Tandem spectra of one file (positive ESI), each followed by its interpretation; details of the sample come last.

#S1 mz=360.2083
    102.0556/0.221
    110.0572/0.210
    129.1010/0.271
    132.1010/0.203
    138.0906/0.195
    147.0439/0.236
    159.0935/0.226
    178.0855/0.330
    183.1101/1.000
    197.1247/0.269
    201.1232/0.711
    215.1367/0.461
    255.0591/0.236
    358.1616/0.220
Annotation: Likely formula C16H29N3O6 ([M+H]+, ion C16H30N3O6+). This scan alone may not settle the call. Retention 2.5 min.
Assigned peaks: 215.1367 = C10H19N2O3+ | 201.1232 = C9H17N2O3+ | 178.0855 = C10H12NO2+ | 159.0935 = C10H11N2+ | 147.0439 = C9H7O2+ | 138.0906 = C8H12NO+ | 132.1010 = C6H14NO2+ | 129.1010 = C6H13N2O+ | 102.0556 = C4H8NO2+

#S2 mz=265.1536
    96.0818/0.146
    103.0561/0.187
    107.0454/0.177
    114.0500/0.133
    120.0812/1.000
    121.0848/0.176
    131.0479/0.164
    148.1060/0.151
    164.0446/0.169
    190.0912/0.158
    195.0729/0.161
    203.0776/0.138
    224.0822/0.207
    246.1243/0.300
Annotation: Ion formula probably C14H21N2O3+. This scan alone may not settle the call. Some main peaks are unassigned, so the spectrum may be mixed. Retention 2.3 min.

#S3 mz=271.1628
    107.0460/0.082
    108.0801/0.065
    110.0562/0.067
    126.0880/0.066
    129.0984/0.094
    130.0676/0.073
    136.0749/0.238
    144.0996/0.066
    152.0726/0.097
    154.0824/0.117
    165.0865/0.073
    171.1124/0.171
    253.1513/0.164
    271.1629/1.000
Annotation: Ion formula probably C13H23N2O4+. This scan alone may not settle the call. Retention 2.7 min.

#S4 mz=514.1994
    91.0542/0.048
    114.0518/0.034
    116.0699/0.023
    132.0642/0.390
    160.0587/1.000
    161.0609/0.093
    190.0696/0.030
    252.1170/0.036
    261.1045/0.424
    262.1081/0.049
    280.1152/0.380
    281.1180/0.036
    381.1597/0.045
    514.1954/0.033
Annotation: Tentatively O=C(O)CN(CCN(CC(=O)O)CC(=O)O)CCN(CC(=O)O)C(COCc1ccccc1)C(=O)O or a related isomer (C22H31N3O11, [M+H]+). Retention 2.7 min.
Assigned peaks: 261.1045 = C17H13N2O+ | 160.0587 = C6H10NO4+ | 132.0642 = C5H10NO3+ | 91.0542 = C7H7+
Ranked candidates for C22H31N3O11 [M+H]+: O=C(O)CN(CCN(CC(=O)O)CC(=O)O)CCN(CC(=O)O)C(COCc1ccccc1)C(=O)O, p=43% | not listed, p=57%

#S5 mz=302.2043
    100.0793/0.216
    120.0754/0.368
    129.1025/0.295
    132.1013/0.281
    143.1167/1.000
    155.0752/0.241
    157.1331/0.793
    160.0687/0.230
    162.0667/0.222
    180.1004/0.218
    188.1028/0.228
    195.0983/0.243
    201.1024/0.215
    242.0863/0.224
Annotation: Ion formula probably C14H28N3O4+. This scan alone may not settle the call. Some main peaks are unassigned, so the spectrum may be mixed. Retention 2.5 min.

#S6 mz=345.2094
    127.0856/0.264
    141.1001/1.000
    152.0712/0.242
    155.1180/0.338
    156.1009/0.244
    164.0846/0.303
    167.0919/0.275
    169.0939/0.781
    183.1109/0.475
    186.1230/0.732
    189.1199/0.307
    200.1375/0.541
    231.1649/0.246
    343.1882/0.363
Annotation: Likely formula C15H28N4O5 ([M+H]+, ion C15H29N4O5+). This scan alone may not settle the call. Retention 2.4 min.
Assigned peaks: 200.1375 = C9H18N3O2+ | 186.1230 = C8H16N3O2+ | 156.1009 = C8H14NO2+ | 155.1180 = C8H15N2O+ | 152.0712 = C8H10NO2+ | 127.0856 = C6H11N2O+

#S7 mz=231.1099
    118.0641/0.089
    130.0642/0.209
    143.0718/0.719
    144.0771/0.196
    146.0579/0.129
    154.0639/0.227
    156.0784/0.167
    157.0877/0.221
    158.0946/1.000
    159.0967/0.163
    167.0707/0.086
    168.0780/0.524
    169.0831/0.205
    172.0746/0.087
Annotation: [M+H]+ of C13H14N2O2, probably Tetrahydroharman-3-carboxylic acid, CC1NC(C(=O)O)Cc2c1[nH]c1ccccc21. Likely class: Harmala alkaloids. Retention 2.7 min.
Assigned peaks: 172.0746 = C11H10NO+ loss of C2H5NO | 158.0946 = C11H12N+ loss of C2H3NO2 | 154.0639 = C11H8N+ loss of C2H7NO2 | 130.0642 = C9H8N+ indolylmethyl (quinolinium) | 118.0641 = C8H8N+
Ranked candidates for C13H14N2O2 [M+H]+: Tetrahydroharman-3-carboxylic acid, CC1NC(C(=O)O)Cc2c1[nH]c1ccccc21, p=73% | CC1c2c([nH]c3ccccc23)CNC1C(=O)O, p=4% | not listed, p=23%

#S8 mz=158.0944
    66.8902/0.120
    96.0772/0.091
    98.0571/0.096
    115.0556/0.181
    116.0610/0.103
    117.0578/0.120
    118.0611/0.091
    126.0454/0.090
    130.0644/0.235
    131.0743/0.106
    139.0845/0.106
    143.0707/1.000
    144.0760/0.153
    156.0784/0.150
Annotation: Ion formula C11H12N+; adduct and structure open. This scan alone may not settle the call. Some main peaks are unassigned, so the spectrum may be mixed. Retention 2.8 min.

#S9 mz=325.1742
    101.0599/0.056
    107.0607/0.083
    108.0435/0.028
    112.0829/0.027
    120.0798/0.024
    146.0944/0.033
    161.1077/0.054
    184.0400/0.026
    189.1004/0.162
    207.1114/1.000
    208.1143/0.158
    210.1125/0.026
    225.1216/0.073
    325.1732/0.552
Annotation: Ion formula probably C16H25N2O5+. This scan alone may not settle the call. Retention 2.5 min.
Assigned peaks: 325.1732 = C16H25N2O5+ (precursor) | 225.1216 = C11H17N2O3+ | 207.1114 = C11H15N2O2+ | 189.1004 = C11H13N2O+ | 161.1077 = C10H13N2+ | 107.0607 = C6H7N2+ | 101.0599 = C5H9O2+

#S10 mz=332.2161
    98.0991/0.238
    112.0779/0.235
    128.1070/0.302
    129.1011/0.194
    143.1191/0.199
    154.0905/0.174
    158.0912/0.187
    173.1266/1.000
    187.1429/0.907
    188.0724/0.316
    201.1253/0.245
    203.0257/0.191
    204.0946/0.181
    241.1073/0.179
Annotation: Likely formula C15H29N3O5 ([M+H]+, ion C15H30N3O5+). This scan alone may not settle the call. Retention 2.4 min.
Assigned peaks: 187.1429 = C9H19N2O2+ | 173.1266 = C8H17N2O2+ | 158.0912 = C6H12N3O2+ | 143.1191 = C7H15N2O+ | 129.1011 = C6H13N2O+ | 128.1070 = C7H14NO+

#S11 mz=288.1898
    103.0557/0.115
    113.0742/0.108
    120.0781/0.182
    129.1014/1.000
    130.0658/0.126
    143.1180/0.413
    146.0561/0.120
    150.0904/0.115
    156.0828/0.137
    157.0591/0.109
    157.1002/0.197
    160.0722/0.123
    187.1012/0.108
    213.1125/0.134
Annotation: Ion formula probably C13H26N3O4+. This scan alone may not settle the call. Retention 2.5 min.
Assigned peaks: 213.1125 = C11H17O4+ loss of C2H9N3 | 160.0722 = C5H10N3O3+ | 157.1002 = C12H13+ | 157.0591 = C6H9N2O3+ | 150.0904 = C9H12NO+ | 146.0561 = C4H8N3O3+ | 143.1180 = C7H15N2O+ | 130.0658 = C9H8N+ | 129.1014 = C6H13N2O+ | 103.0557 = C8H7+

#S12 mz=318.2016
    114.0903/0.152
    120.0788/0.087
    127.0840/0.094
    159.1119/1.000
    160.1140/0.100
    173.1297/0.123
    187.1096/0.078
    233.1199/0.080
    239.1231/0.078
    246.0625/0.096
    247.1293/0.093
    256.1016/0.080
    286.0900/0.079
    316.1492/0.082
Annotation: Ion formula probably C14H28N3O5+. This scan alone may not settle the call. Retention 2.3 min.
Assigned peaks: 247.1293 = C10H19N2O5+ loss of C4H9N | 173.1297 = C8H17N2O2+ | 159.1119 = C7H15N2O2+ | 114.0903 = C6H12NO+
Ranked candidates for C14H27N3O5 [M+H]+: Ser-Val-Leu, CC(C)CC(NC(=O)C(NC(=O)C(N)CO)C(C)C)C(=O)O, p=12% | Ser-Val-Ile, CCC(C)C(NC(=O)C(NC(=O)C(N)CO)C(C)C)C(=O)O, p=10% | CC(C)CC(NC(=O)C(NC(=O)C(O)CN)C(C)C)C(=O)O, p=3% | not listed, p=75%

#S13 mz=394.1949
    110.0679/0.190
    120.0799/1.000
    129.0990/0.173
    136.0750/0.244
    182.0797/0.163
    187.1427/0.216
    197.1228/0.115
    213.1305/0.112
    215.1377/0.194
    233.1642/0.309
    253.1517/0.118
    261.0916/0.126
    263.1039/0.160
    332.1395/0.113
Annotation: Likely formula C19H27N3O6 ([M+H]+, ion C19H28N3O6+). This scan alone may not settle the call. Retention 2.7 min.
Assigned peaks: 261.0916 = C18H13O2+ | 233.1642 = C14H21N2O+ | 215.1377 = C10H19N2O3+ | 187.1427 = C9H19N2O2+ | 182.0797 = C9H12NO3+ | 136.0750 = C8H10NO+ | 120.0799 = C8H10N+

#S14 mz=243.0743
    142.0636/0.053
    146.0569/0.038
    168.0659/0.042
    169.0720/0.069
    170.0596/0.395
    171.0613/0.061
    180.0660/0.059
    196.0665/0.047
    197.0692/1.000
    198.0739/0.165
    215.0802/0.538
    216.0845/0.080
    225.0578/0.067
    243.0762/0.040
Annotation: Ion formula probably C13H11N2O3+. This scan alone may not settle the call. Retention 2.6 min.
Assigned peaks: 243.0762 = C13H11N2O3+ (precursor) | 215.0802 = C12H11N2O2+ loss of CO | 197.0692 = C12H9N2O+ loss of CH2O2 | 170.0596 = C11H8NO+ loss of C2H3NO2 | 142.0636 = C10H8N+

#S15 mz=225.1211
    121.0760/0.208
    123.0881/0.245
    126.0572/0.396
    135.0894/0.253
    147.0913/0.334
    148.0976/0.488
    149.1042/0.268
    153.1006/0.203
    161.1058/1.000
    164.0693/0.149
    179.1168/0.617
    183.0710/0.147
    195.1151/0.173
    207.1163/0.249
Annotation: Ion formula probably C11H17N2O3+. This scan alone may not settle the call. Retention 2.6 min.
Assigned peaks: 195.1151 = C10H15N2O2+ loss of CH2O | 179.1168 = C10H15N2O+ loss of CH2O2 | 164.0693 = C9H10NO2+ loss of C2H7NO | 161.1058 = C10H13N2+ loss of CH2O2 + H2O | 153.1006 = C8H13N2O+ loss of C3H4O2 | 148.0976 = C6H14NO3+ loss of C5H3N | 147.0913 = C9H11N2+ loss of C2H6O3 | 121.0760 = C7H9N2+

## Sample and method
Organism: Homo sapiens
Acquired on: maXis
Study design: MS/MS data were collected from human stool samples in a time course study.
Method: maXis instrument, MS/MS
Material: stool
Title: Human Stool Study from Human Stool
